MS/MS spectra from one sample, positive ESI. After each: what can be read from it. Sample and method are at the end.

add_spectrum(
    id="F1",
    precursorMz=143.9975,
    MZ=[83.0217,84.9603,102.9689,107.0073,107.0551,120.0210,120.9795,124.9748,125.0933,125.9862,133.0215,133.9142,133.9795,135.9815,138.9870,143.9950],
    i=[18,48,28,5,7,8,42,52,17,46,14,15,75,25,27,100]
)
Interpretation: Likely inorganic or metal-containing ion. Confidence 0.80. tR 75 s.

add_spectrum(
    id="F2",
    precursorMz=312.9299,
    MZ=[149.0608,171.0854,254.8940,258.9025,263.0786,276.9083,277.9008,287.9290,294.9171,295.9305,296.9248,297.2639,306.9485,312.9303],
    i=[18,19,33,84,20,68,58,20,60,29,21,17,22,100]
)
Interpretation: Likely inorganic or metal-containing ion. A better scan would help confirm this. Confidence 0.74. tR 76 s.

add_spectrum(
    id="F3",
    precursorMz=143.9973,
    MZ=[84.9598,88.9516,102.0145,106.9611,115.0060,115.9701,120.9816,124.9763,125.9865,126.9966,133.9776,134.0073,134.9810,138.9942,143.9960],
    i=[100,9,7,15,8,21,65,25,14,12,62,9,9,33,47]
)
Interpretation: Likely inorganic or metal-containing ion. Confidence 0.80. tR 77 s.

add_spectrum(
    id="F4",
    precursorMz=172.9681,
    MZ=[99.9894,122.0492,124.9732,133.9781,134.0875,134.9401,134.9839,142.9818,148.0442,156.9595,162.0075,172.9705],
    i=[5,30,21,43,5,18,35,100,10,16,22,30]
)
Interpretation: Likely inorganic or metal-containing ion. A better scan would help confirm this. Confidence 0.78. tR 77 s.

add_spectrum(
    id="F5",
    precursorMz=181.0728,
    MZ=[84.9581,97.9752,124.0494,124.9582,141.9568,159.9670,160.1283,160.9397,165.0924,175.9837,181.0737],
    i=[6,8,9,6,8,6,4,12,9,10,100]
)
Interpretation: The ion is C7H9N4O2+. A better scan would help confirm this. tR 78 s.

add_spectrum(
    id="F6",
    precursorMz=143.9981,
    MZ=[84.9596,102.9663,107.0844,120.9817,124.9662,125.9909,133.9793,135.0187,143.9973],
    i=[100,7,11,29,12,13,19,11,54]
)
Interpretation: Likely inorganic or metal-containing ion. Confidence 0.80. tR 79 s.

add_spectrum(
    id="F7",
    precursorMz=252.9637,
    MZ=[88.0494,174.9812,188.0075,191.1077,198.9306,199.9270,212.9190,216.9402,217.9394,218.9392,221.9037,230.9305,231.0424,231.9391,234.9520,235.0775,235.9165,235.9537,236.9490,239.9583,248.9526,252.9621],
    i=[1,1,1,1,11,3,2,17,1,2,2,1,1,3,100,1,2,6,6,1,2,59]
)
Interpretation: Likely inorganic or metal-containing ion. Confidence 0.80. tR 82 s.

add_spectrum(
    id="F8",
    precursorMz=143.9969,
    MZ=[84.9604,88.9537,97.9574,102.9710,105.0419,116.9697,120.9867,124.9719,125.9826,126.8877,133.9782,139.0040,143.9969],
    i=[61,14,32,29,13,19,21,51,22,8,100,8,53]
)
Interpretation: Likely inorganic or metal-containing ion. Confidence 0.80. tR 84 s.

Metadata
Sample origin: Homo sapiens
Acquired on: maXis
Preparation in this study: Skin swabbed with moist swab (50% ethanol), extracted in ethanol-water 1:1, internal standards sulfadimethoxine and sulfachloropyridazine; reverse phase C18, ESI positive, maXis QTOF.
Clinical group: healthy
Material: facial skin swab
Extract: ethanol-water 1:1
Method: C18 reverse phase, ESI positive, maXis
Dataset: Shiseido skin samples
